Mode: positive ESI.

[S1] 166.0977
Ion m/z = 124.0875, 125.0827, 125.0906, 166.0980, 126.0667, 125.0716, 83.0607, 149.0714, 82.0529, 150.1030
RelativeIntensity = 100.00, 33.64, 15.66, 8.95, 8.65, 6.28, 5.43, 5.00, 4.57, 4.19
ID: Ion C8H12N3O+, likely [M+H]+ of C8H11N3O; structure open. RT 6.3 min.
Ranked candidates for C8H11N3O [M+H]+: N-(2,5-dimethylpyrimidin-4-yl)acetamide, CC(=O)Nc1nc(C)ncc1C (in silico): 9%; CC(=O)Nc1cnc(C)nc1C (in silico): 4%; CC(=O)Nc1nc(C)cnc1C (in silico): 4%; not listed: 83%
Assigned peaks: 166.0980 = C8H12N3O+ (precursor); 149.0714 = C8H9N2O+; 126.0667 = C5H8N3O+; 125.0716 = C6H9N2O+; 124.0875 = C6H10N3+; 83.0607 = C4H7N2+

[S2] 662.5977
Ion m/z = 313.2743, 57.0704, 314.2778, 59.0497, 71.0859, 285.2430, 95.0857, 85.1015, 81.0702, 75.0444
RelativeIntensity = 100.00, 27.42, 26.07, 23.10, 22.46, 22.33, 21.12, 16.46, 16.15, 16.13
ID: Small ions: 95.0857 C7H11+, 85.1015 C6H13+, 81.0702 C6H9+, 75.0444 C3H7O2+, 71.0859 C5H11+, 59.0497 C3H7O+, 57.0704 C4H9+. Formula: undetermined. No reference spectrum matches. RT 6.3 min.

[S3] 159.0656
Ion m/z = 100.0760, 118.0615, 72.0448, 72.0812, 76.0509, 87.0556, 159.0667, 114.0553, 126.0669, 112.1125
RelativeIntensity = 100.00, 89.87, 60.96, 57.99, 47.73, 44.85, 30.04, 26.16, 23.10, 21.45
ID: Tentative composition C7H11O4+. This spectrum alone may not be enough to confirm it. RT 6.3 min.

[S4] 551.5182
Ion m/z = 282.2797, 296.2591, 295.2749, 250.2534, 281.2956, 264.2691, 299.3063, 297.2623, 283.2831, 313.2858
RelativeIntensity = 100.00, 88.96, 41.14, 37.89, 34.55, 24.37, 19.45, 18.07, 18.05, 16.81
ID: Tentative composition C34H67N2O3+. RT 6.3 min.
Assigned peaks: 313.2858 = C18H37N2O2+; 299.3063 = C18H39N2O+; 296.2591 = C18H34NO2+; 295.2749 = C18H35N2O+; 282.2797 = C18H36NO+; 281.2956 = C18H37N2+; 264.2691 = C18H34N+; 250.2534 = C17H32N+

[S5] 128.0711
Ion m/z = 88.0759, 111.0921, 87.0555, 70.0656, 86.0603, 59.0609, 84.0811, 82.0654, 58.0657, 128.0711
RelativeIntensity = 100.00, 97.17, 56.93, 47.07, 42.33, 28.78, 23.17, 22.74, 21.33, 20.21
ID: Tentative composition C6H10NO2+. RT 6.3 min.
Assigned peaks: 128.0711 = C6H10NO2+ (precursor); 86.0603 = C4H8NO+; 84.0811 = C5H10N+; 82.0654 = C5H8N+; 70.0656 = C4H8N+; 58.0657 = C3H8N+

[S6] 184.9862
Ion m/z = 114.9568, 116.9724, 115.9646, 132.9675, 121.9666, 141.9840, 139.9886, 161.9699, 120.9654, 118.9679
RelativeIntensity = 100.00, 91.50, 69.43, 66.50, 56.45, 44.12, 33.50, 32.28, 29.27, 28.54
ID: Reads as inorganic or metal-containing ion. RT 6.3 min.

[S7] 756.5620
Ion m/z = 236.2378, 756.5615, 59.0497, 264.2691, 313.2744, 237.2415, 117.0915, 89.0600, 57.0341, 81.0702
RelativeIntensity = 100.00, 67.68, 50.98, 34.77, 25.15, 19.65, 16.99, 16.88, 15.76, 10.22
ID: Probably HexCer 34:0;O4, C40H79NO10, as [M+Na]+. Another ion of the same compound would help confirm this. RT 6.3 min.
Assigned peaks: 756.5615 = C40H79NNaO10+ (precursor); 313.2744 = C19H37O3+; 264.2691 = C18H34N+; 236.2378 = C16H30N+; 117.0915 = C6H13O2+; 81.0702 = C6H9+; 59.0497 = C3H7O+; 57.0341 = C3H5O+

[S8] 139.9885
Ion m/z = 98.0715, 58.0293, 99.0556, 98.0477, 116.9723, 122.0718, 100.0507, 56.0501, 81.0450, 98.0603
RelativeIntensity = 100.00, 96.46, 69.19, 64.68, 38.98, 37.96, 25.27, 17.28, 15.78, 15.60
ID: Formula: undetermined. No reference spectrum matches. RT 6.3 min.

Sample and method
Species: Mus musculus
MS platform: Q-Exactive
Preparation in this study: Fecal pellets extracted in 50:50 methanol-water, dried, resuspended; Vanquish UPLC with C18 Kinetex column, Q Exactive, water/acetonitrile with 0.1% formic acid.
Material: feces
Project: assorted dataset
